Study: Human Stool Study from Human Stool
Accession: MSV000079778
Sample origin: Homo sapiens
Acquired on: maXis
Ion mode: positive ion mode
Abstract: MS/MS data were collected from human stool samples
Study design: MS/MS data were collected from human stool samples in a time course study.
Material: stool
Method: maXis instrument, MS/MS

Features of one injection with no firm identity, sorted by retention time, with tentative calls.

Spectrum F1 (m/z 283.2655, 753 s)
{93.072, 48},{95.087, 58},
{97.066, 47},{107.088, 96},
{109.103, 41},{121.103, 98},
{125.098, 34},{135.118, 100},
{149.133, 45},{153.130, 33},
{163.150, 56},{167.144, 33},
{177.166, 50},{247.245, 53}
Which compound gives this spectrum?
Ion formula C18H35O2+; adduct and structure open. A better scan would help confirm this. Estimated probability 0.92.
Assigned peaks: 93.072 C7H9+; 95.087 C7H11+; 97.066 C6H9O+; 109.103 C8H13+; 121.103 C9H13+; 125.098 C8H13O+; 135.118 C10H15+; 149.133 C11H17+; 153.130 C10H17O+; 167.144 C11H19O+; 247.245 C18H31+

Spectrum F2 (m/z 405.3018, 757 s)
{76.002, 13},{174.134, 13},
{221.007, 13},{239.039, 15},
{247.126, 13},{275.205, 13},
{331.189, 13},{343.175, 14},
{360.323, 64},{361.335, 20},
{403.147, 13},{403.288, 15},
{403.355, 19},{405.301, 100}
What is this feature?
Ion formula probably C25H41O4+. A better scan would help confirm this. Much of the strong signal is not assigned to this ion.

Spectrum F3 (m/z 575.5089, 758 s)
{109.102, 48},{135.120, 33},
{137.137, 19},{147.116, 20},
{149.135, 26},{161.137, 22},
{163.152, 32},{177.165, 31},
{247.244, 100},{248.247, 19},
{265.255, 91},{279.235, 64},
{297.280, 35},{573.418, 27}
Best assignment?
No confident match or formula.

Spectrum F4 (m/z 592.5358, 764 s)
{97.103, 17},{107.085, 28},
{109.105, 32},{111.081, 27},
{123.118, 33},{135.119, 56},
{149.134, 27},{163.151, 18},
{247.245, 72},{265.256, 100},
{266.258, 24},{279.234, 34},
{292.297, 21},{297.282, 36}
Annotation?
By mass alone: 149.134 C11H17+, 135.119 C10H15+, 97.103 C7H13+.

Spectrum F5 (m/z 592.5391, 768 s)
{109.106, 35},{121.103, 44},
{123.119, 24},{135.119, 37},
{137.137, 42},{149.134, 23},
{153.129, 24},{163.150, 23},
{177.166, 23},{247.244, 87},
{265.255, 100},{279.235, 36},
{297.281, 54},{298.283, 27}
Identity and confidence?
By mass alone: 163.150 C12H19+, 149.134 C11H17+, 135.119 C10H15+, 123.119 C9H15+, 121.103 C9H13+.

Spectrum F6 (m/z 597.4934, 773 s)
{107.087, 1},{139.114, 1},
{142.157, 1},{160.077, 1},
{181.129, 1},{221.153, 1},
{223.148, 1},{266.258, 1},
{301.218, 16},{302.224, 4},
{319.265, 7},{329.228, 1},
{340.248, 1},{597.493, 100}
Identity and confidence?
By mass alone: 139.114 C9H15O+, 107.087 C8H11+.

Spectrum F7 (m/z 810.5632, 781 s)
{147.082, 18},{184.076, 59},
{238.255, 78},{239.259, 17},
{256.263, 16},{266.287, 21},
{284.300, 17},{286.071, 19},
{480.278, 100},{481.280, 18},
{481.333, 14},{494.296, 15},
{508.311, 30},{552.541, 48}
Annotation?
Ion formula probably C45H81NO9P+.
Assigned peaks: 147.082 C10H11O+; 238.255 C16H32N+; 256.263 C16H34NO+; 266.287 C18H36N+; 480.278 C22H43NO8P+; 481.333 C24H50O7P+; 508.311 C24H47NO8P+; 552.541 C35H70NO3+

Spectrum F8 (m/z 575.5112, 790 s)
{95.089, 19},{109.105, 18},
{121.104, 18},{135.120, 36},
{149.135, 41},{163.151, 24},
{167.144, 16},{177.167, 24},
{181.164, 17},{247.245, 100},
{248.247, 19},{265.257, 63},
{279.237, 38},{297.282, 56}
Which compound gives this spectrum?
By mass alone: 149.135 C11H17+.

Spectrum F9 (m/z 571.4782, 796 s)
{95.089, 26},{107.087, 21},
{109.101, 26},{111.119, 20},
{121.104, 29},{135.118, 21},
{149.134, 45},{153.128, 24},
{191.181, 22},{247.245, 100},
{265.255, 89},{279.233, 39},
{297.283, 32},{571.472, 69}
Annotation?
By mass alone: 149.134 C11H17+, 111.119 C8H15+, 107.087 C8H11+.

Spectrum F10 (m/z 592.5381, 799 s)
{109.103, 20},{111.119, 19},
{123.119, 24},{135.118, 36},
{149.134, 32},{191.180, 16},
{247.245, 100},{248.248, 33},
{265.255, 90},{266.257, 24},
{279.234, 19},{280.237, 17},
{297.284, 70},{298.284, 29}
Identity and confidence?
By mass alone: 149.134 C11H17+, 135.118 C10H15+, 123.119 C9H15+, 111.119 C8H15+, 109.103 C8H13+.

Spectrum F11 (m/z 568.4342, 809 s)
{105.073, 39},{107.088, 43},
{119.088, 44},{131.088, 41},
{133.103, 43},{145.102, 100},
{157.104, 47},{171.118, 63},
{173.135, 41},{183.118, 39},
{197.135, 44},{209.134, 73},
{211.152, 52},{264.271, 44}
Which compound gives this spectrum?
By mass alone: 107.088 C8H11+.

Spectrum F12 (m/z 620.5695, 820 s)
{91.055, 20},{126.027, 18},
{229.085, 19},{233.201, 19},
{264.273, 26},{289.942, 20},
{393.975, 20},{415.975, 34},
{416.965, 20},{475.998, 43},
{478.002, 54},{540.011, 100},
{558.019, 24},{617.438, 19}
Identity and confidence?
By mass alone: 91.055 C7H7+. Commonly read as 91.055 (benzyl or tropylium), though other structures fit.

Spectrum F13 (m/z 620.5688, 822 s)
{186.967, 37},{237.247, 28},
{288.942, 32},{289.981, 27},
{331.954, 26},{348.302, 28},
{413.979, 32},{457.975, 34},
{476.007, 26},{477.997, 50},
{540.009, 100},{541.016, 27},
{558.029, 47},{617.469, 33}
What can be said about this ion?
No confident match or formula.

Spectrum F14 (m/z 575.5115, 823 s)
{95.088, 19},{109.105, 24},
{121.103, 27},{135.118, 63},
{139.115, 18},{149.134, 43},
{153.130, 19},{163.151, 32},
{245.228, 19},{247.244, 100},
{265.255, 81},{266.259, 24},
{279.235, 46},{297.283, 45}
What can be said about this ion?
Candidate ion formulas, none certain: C36H67N2O3+ (71% of fragment height). By mass alone: 153.130 C10H17O+, 149.134 C11H17+, 135.118 C10H15+, 121.103 C9H13+.

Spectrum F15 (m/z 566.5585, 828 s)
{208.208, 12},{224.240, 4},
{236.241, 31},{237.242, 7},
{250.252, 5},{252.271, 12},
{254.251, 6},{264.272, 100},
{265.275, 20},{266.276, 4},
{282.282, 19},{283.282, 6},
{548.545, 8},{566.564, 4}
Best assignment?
Tentatively the lipid Cer 36:1;O2 (C36H71NO3, [M+H]+). Estimated probability 0.63.
Assigned peaks: 208.208 C14H26N+; 236.241 C16H30N+; 250.252 C17H32N+; 252.271 C17H34N+; 254.251 C16H32NO+; 264.272 C18H34N+; 282.282 C18H36NO+; 548.545 C36H70NO2+

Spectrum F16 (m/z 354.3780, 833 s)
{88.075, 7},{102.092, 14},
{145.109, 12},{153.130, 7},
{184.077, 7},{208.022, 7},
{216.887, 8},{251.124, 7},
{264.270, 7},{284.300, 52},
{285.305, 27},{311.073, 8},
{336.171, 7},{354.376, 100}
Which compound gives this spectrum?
By mass alone: 88.075 C4H10NO+.

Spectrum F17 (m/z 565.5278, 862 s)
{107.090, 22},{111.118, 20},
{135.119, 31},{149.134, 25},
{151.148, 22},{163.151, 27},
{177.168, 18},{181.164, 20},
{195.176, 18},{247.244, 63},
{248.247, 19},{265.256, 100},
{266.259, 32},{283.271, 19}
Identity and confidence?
By mass alone: 163.151 C12H19+, 149.134 C11H17+, 111.118 C8H15+.

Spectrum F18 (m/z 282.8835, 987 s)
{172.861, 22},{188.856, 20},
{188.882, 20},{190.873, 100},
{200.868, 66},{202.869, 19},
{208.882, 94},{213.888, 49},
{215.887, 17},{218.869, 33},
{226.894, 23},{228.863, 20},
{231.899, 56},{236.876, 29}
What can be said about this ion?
Reads as inorganic or metal-containing ion. Estimated probability 0.80.

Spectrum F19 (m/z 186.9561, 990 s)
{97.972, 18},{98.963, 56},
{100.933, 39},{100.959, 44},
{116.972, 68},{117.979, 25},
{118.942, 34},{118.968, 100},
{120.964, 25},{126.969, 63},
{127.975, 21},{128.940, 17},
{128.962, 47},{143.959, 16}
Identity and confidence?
Reads as inorganic or metal-containing ion. Estimated probability 0.80.

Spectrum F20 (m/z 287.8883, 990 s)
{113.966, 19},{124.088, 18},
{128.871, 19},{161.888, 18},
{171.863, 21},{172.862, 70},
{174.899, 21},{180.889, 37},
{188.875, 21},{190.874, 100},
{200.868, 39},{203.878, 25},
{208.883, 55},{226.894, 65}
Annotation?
Reads as inorganic or metal-containing ion. A better scan would help confirm this. Estimated probability 0.74.

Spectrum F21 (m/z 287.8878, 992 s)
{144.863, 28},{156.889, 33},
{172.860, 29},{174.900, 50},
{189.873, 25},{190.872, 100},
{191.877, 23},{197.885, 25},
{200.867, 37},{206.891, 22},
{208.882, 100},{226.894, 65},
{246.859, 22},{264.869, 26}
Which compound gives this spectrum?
Reads as inorganic or metal-containing ion. A better scan would help confirm this. Estimated probability 0.71.

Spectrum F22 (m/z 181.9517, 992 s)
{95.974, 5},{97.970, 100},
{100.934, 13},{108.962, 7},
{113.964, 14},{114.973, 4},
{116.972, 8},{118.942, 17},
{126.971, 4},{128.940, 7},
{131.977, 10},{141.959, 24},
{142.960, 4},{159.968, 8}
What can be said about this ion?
Reads as inorganic or metal-containing ion. Estimated probability 0.80.

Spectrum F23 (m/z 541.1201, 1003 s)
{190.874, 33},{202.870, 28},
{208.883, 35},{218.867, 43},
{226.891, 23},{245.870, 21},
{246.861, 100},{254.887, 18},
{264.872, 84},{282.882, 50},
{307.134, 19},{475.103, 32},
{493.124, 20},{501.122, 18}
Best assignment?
Reads as inorganic or metal-containing ion. A better scan would help confirm this. Estimated probability 0.52.

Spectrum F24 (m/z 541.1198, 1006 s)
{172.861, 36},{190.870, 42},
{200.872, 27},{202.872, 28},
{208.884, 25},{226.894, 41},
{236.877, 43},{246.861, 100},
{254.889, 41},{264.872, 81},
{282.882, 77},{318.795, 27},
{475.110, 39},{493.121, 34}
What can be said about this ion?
Reads as inorganic or metal-containing ion. A better scan would help confirm this. Estimated probability 0.61.

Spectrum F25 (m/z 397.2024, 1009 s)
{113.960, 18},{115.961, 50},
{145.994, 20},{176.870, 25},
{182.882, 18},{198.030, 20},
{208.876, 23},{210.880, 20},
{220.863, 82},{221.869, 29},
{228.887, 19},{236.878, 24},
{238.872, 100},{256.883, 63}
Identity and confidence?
Unknown.
